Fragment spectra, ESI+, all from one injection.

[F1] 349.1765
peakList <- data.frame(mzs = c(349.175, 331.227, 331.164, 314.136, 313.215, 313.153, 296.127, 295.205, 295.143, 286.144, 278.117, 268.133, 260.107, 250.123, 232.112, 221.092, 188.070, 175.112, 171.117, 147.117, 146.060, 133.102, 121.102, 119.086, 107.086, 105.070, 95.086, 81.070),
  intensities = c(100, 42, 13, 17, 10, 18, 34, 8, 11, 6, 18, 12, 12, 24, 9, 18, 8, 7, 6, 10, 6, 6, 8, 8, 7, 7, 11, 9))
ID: Likely metal adduct ion. Observed at 2.8 min.

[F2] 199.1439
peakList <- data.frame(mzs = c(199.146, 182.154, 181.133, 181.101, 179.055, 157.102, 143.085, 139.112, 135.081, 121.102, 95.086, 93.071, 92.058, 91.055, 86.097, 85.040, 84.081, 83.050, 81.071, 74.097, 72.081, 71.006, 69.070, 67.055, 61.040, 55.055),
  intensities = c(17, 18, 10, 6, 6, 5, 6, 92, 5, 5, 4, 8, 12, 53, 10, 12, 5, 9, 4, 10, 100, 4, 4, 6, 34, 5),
  label = c("C10H19N2O2+ precursor", NA, "C10H17N2O+ (H2O lost)", NA, NA, NA, NA, "C9H15O+ (CH4N2O lost)", "C9H11O+ (CH8N2O lost)", "C9H13+ (CH6N2O2 lost)", "C7H11+ (C3H8N2O2 lost)", "C7H9+ (C3H10N2O2 lost)", NA, "C7H7+ (C3H12N2O2 lost)", "C5H12N+ (C5H7NO2 lost)", "C3H5N2O+ (C7H14O lost)", "C5H10N+ (C5H9NO2 lost)", "C5H7O+ (C5H12N2O lost)", "C6H9+ (C4H10N2O2 lost)", "C4H12N+ (C6H7NO2 lost)", "C4H10N+ (C6H9NO2 lost)", NA, "C5H9+ (C5H10N2O2 lost)", "C5H7+ (C5H12N2O2 lost)", NA, "C4H7+ (C6H12N2O2 lost)"))
ID: Likely formula C10H18N2O2 ([M+H]+, ion C10H19N2O2+). Observed at 2.8 min.

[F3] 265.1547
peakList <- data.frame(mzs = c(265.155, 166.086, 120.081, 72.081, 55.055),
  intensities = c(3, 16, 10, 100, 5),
  label = c("C14H21N2O3+ precursor", "C9H12NO2+ (C5H9NO lost)", "C8H10N+ (C6H11NO3 lost)", "C4H10N+ (C10H11NO3 lost)", "C4H7+"))
ID: Likely Valylphenylalanine, CC(C)C(N)C(=O)NC(Cc1ccccc1)C(=O)O or a close isomer (C14H20N2O3, [M+H]+). Observed at 2.8 min.
Candidates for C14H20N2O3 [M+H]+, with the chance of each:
- Valylphenylalanine, CC(C)C(N)C(=O)NC(Cc1ccccc1)C(=O)O (42%)
- something else (58%)

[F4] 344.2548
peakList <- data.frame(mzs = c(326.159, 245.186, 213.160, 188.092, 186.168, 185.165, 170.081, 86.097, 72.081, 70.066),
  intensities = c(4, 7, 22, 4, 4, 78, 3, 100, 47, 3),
  label = c(NA, "C12H25N2O3+ (C5H9NO lost)", "C11H21N2O2+ (C6H13NO2 lost)", "C8H14NO4+ (C9H20N2 lost)", NA, "C10H21N2O+ (C7H13NO3 lost)", NA, "C5H12N+", "C4H10N+", NA))
ID: Tentatively Val-Leu-Ile, CCC(C)C(NC(=O)C(CC(C)C)NC(=O)C(N)C(C)C)C(=O)O or a related isomer (C17H33N3O4, [M+H]+). Class: Polypeptides. Observed at 2.8 min.
Candidates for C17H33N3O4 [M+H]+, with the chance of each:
- Val-Ile-Ile, CCC(C)C(NC(=O)C(NC(=O)C(N)C(C)C)C(C)CC)C(=O)O (6%)
- Val-Ile-Leu, CCC(C)C(NC(=O)C(N)C(C)C)C(=O)NC(CC(C)C)C(=O)O (4%)
- Val-Leu-Ile, CCC(C)C(NC(=O)C(CC(C)C)NC(=O)C(N)C(C)C)C(=O)O (3%)
- something else (87%)

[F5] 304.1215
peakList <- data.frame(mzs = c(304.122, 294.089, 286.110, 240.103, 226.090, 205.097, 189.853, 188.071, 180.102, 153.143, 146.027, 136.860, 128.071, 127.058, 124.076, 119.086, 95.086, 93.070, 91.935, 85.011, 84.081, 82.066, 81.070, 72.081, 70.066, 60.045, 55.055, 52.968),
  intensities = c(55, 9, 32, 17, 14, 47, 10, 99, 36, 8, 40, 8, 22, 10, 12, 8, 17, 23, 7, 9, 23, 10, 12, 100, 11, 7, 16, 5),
  label = c("C13H22NO5S+ precursor", NA, "C13H20NO4S+ (H2O lost)", NA, "C11H16NO2S+ (C2H6O3 lost)", NA, NA, "C11H10NO2+ (C2H12O3S lost)", "C10H14NO2+ (C3H8O3S lost)", NA, "C5H8NO2S+ (C8H14O3 lost)", NA, "C6H10NO2+ (C7H12O3S lost)", "C7H11S+ (C6H11NO5 lost)", "C7H10NO+ (C6H12O4S lost)", "C9H11+ (C4H11NO5S lost)", "C7H11+", "C7H9+", NA, "C4H5S+", "C5H10N+", "C5H8N+", "C6H9+", "C4H10N+", "C4H8N+", "C2H6NO+", "C4H7+", NA))
ID: Likely formula C13H21NO5S ([M+H]+, ion C13H22NO5S+). Class: Carboxylic acids and derivatives. A better scan would help confirm this. Observed at 2.8 min.

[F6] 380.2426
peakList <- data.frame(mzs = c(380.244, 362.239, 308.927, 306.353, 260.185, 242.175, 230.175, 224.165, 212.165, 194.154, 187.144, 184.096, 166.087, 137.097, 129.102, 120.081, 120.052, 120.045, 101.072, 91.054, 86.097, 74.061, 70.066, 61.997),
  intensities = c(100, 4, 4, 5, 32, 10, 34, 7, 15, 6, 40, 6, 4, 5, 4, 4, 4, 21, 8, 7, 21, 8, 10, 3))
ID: Low-mass fragments fit 137.097 C9H13O+, 129.102 C6H13N2O+, 120.081 C8H10N+, 101.072 C4H9N2O+, 91.054 C7H7+, 86.097 C5H12N+, 74.061 C3H8NO+, 70.066 C4H8N+. Often a marker: 91.054 (benzyl or tropylium), 86.097 (leucine or isoleucine immonium), 70.066 (proline immonium); isomers are possible. Observed at 2.8 min.

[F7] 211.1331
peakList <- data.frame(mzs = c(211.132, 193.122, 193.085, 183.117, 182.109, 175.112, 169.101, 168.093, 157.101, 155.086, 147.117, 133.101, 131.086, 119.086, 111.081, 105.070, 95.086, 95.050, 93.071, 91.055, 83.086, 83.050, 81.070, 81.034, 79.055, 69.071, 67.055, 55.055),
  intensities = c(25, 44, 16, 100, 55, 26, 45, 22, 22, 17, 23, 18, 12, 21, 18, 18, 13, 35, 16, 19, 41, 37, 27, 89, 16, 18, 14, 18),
  label = c("C12H19O3+ precursor", "C12H17O2+ (H2O lost)", NA, NA, NA, "C12H15O+ (2 H2O lost)", NA, NA, "C12H13+ (3 H2O lost)", NA, "C11H15+ (CH2O2 + H2O lost)", "C10H13+ (C2H6O3 lost)", "C10H11+ (C2H8O3 lost)", "C9H11+ (C3H8O3 lost)", "C7H11O+ (C5H8O2 lost)", "C8H9+ (C4H10O3 lost)", "C7H11+ (C5H8O3 lost)", "C6H7O+ (C6H12O2 lost)", "C7H9+ (C5H10O3 lost)", "C7H7+ (C5H12O3 lost)", "C6H11+ (C6H8O3 lost)", "C5H7O+ (C7H12O2 lost)", "C6H9+ (C6H10O3 lost)", "C5H5O+ (C7H14O2 lost)", "C6H7+ (C6H12O3 lost)", "C5H9+ (C7H10O3 lost)", "C5H7+ (C7H12O3 lost)", "C4H7+ (C8H12O3 lost)"))
ID: Likely formula C12H18O3 ([M+H]+, ion C12H19O3+). Observed at 2.8 min.
Candidates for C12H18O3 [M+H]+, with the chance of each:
- 2-furan-octanoic acid, O=C(O)CCCCCCCc1ccco1 (48%)
- something else (52%)

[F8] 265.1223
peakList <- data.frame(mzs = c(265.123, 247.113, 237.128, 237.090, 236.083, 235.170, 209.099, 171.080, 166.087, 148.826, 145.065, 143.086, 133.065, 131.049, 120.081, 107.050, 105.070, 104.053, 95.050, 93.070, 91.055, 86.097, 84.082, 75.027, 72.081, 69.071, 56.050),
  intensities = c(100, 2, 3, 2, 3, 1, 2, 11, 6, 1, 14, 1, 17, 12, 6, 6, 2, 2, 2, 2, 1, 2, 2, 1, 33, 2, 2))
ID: The ion at 133.065 would be the monomer if this is a proton-bound dimer. Mass differences fit CO to 237.128. Low-mass fragments fit 120.081 C8H10N+, 107.050 C7H7O+, 105.070 C8H9+, 93.070 C7H9+, 86.097 C5H12N+, 72.081 C4H10N+, 69.071 C5H9+. Often a marker: 120.081 (phenylalanine immonium); isomers are possible. Observed at 2.8 min.

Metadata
Source: Rattus norvegicus
MS platform: Q Exactive
This injection: material: feces; time: time point 2; method: C18 reverse phase, positive mode, Q Exactive; treatment: prebiotic diet (GOS and polydextrose); latitude and longitude as deposited: 42.06 N, 87.67 W; strain: Sprague Dawley; extract: methanol-water methanol-water (1:1)
Dataset: ONR Primary - Stool and Plasma
Tags: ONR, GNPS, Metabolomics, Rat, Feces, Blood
